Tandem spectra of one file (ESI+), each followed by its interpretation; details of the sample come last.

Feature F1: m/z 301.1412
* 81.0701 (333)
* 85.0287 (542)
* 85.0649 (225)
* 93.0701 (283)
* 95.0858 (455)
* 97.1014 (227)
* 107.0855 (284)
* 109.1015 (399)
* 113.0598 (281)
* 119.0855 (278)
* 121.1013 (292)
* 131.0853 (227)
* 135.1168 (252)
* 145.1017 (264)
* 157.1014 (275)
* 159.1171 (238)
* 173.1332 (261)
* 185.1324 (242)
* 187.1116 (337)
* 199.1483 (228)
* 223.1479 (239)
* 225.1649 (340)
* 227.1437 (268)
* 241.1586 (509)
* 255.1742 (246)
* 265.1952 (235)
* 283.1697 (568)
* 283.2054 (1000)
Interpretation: C16H22NaO4+; most likely C16H22O4 as [M+Na]+. No structure assigned. RT = 10.4 min.
Fragment ions: 81.0701 = C6H9+; 85.0287 = C4H5O2+; 85.0649 = C5H9O+; 93.0701 = C7H9+; 95.0858 = C7H11+; 97.1014 = C7H13+; 107.0855 = C8H11+ loss of C8H11NaO4; 109.1015 = C8H13+ loss of C8H9NaO4; 113.0598 = C6H9O2+ loss of C10H13NaO2; 119.0855 = C9H11+ loss of C7H11NaO4; 121.1013 = C9H13+ loss of C7H9NaO4; 131.0853 = C10H11+ loss of C6H11NaO4; 135.1168 = C10H15+ loss of C6H7NaO4; 145.1017 = C11H13+ loss of C5H9NaO4; 157.1014 = C12H13+ loss of C4H9NaO4; 159.1171 = C12H15+ loss of C4H7NaO4; 173.1332 = C13H17+ loss of C3H5NaO4; 185.1324 = C14H17+ loss of C2H5NaO4; 187.1116 = C13H15O+ loss of C3H7NaO3; 199.1483 = C15H19+ loss of CH3NaO4; 227.1437 = C16H19O+ loss of H3NaO3

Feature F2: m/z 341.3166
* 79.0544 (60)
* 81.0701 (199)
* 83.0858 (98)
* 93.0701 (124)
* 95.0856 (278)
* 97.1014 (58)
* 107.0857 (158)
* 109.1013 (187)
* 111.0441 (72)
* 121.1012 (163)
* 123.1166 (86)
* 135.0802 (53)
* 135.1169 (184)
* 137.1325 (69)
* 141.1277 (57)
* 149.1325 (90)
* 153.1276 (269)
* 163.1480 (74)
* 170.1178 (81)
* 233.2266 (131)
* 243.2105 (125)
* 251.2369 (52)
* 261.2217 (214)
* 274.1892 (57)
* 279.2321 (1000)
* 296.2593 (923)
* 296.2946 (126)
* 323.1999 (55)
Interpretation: Losses from the precursor: CH3NO to 296.2946, C2H7N to 296.2593. Fragments with one fitting formula: 170.1178 C9H16NO2+, 163.1480 C12H19+, 153.1276 C10H17O+, 149.1325 C11H17+, 141.1277 C9H17O+, 137.1325 C10H17+, 135.1169 C10H15+, 135.0802 C9H11O+, 123.1166 C9H15+, 121.1012 C9H13+, 111.0441 C6H7O2+, 109.1013 C8H13+, 107.0857 C8H11+, 97.1014 C7H13+, 95.0856 C7H11+, 93.0701 C7H9+, 83.0858 C6H11+, 81.0701 C6H9+, 79.0544 C6H7+. Tentative formulas, best first: C20H41N2O2+ (score 0.44, explains 79%). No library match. RT = 10.4 min

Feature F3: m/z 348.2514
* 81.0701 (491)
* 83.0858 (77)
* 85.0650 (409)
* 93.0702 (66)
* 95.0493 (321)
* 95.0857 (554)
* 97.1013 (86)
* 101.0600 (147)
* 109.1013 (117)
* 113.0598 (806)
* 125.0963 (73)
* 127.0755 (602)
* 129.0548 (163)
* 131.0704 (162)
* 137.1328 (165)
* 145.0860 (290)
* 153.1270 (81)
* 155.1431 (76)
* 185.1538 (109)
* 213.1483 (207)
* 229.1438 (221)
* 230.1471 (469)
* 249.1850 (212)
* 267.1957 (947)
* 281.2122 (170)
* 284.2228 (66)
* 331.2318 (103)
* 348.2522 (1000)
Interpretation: Ion formula probably C19H35NNaO3+. Another ion of the same compound would help confirm this. RT = 10.4 min.
Fragment ions: 81.0701 = C6H9+; 83.0858 = C6H11+; 85.0650 = C5H9O+; 93.0702 = C7H9+; 95.0493 = C6H7O+; 95.0857 = C7H11+; 97.1013 = C7H13+; 101.0600 = C5H9O2+; 109.1013 = C8H13+; 113.0598 = C6H9O2+; 125.0963 = C8H13O+; 127.0755 = C7H11O2+; 129.0548 = C6H9O3+; 131.0704 = C6H11O3+; 137.1328 = C10H17+; 145.0860 = C7H13O3+; 153.1270 = C10H17O+ loss of C9H18NNaO2; 155.1431 = C10H19O+ loss of C9H16NNaO2; 185.1538 = C11H21O2+ loss of C8H14NNaO; 213.1483 = C12H21O3+ loss of C7H14NNa; 249.1850 = C16H25O2+ loss of C3H10NNaO; 267.1957 = C16H27O3+ loss of C3H8NNa; 281.2122 = C17H29O3+ loss of C2H6NNa; 284.2228 = C16H30NO3+ loss of C3H5Na; 348.2522 = C19H35NNaO3+ (precursor)

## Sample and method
Source given for the study: environmental samples
Mass spectrometer: Q Exactive
Setting: coral reef
Material: reef water dissolved organic matter
Title: Moorea2021 Diel PearlJam Recharge
Repository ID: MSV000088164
